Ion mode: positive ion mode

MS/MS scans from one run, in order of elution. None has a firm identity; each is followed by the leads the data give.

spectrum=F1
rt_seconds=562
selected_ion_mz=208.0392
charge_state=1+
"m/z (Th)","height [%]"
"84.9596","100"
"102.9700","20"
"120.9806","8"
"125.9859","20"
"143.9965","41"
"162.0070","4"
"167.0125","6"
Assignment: Reads as calcium adduct ion (CaC7H10N3O2+). Estimated probability 0.80.

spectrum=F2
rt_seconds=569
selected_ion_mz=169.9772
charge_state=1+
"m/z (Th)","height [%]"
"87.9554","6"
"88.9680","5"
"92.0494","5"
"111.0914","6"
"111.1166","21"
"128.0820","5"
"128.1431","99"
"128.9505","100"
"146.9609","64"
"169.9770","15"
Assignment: Reads as inorganic or metal-containing ion. Estimated probability 0.80.

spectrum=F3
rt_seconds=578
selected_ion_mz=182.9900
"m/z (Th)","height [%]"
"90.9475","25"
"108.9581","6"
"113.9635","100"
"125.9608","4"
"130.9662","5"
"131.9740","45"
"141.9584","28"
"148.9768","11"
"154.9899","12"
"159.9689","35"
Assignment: Reads as inorganic or metal-containing ion. Estimated probability 0.80.

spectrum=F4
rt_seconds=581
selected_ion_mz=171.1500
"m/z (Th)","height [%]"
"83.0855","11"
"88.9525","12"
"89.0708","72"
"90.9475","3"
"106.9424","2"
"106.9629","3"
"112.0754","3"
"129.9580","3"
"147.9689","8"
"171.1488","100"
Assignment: Likely formula C9H18N2O ([M+H]+, ion C9H19N2O+). Estimated probability 0.80.
Peaks: 83.0855 C6H11+ (C3H8N2O lost); 89.0708 C3H9N2O+ (C6H10 lost); 171.1488 precursor

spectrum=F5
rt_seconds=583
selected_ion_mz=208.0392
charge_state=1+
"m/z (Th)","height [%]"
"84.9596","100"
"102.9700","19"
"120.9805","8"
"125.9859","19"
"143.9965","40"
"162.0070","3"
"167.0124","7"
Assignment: Reads as calcium adduct ion (CaC7H10N3O2+). Estimated probability 0.80.

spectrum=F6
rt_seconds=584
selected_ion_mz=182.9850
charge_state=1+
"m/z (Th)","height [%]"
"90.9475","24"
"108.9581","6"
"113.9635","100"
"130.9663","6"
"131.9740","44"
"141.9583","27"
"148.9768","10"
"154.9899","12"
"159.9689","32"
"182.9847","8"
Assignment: Reads as iron adduct ion (FeC5H7N2O2+). Estimated probability 0.91.

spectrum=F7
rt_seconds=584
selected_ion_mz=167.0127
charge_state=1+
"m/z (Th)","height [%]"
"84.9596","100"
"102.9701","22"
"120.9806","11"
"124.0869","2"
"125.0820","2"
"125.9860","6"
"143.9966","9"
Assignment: Reads as inorganic or metal-containing ion. Estimated probability 0.80.

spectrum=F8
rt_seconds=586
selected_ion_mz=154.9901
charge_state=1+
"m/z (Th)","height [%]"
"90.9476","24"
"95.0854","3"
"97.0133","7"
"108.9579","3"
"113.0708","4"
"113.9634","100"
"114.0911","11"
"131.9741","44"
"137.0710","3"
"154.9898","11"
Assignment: Reads as inorganic or metal-containing ion. Estimated probability 0.80.

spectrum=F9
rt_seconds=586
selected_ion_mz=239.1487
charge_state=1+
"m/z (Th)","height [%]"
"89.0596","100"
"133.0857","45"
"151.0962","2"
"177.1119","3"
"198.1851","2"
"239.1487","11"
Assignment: Likely pentaethylene glycol, OCCOCCOCCOCCOCCO or a close isomer (C10H22O6, [M+H]+). Class: Organooxygen compounds. Estimated probability 0.83.
Ranked candidates for C10H22O6 [M+H]+: pentaethylene glycol, OCCOCCOCCOCCOCCO 45%; not listed 55%
Peaks: 89.0596 C4H9O2+; 133.0857 C6H13O3+; 239.1487 precursor

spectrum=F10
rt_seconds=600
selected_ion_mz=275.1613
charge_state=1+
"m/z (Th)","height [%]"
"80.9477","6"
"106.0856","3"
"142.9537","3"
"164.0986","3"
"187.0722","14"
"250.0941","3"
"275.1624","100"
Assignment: Best ion formula, uncertain: C15H24NaO3+.

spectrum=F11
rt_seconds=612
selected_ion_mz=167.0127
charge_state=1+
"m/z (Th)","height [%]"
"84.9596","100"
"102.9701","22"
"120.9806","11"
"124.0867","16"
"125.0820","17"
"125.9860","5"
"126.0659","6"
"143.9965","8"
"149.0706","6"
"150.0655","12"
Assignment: Reads as inorganic or metal-containing ion. Estimated probability 0.80.

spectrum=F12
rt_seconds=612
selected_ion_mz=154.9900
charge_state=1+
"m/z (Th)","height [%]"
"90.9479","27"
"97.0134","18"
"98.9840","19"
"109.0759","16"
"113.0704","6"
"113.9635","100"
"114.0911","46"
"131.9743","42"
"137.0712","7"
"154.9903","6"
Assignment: Reads as inorganic or metal-containing ion. Estimated probability 0.80.

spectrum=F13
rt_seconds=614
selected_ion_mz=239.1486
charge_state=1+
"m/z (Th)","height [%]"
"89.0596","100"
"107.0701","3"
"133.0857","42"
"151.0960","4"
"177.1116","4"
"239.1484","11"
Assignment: Likely pentaethylene glycol, OCCOCCOCCOCCOCCO or a close isomer (C10H22O6, [M+H]+). Estimated probability 0.81.
Ranked candidates for C10H22O6 [M+H]+: pentaethylene glycol, OCCOCCOCCOCCOCCO 45%; not listed 55%
Peaks: 89.0596 C4H9O2+; 133.0857 C6H13O3+; 239.1484 precursor

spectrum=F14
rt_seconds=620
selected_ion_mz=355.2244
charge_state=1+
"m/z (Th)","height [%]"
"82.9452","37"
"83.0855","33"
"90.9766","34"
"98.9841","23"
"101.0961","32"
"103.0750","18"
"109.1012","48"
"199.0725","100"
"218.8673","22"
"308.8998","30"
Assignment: Best ion formula, uncertain: C23H31O3+. Some main peaks are unassigned, so the spectrum may be mixed.

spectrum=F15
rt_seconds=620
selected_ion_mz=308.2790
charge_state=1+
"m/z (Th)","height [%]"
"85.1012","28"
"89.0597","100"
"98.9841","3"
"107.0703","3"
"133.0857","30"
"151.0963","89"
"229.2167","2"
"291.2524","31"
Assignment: Tentatively 2-[2-(2-decoxyethoxy)ethoxy]ethanol, CCCCCCCCCCOCCOCCOCCO or a related isomer (C16H34O4, [M+NH4]+). Class: Organooxygen compounds. Estimated probability 0.56.
Ranked candidates for C16H34O4 [M+NH4]+: 2-[2-(2-decoxyethoxy)ethoxy]ethanol, CCCCCCCCCCOCCOCCOCCO 56%; 2-[2-[2-(8-methylnonoxy)ethoxy]ethoxy]ethanol, CC(C)CCCCCCCOCCOCCOCCO 11%; not listed 33%
Peaks: 85.1012 C6H13+; 151.0963 C6H15O4+; 291.2524 C16H35O4+ (NH3 lost)
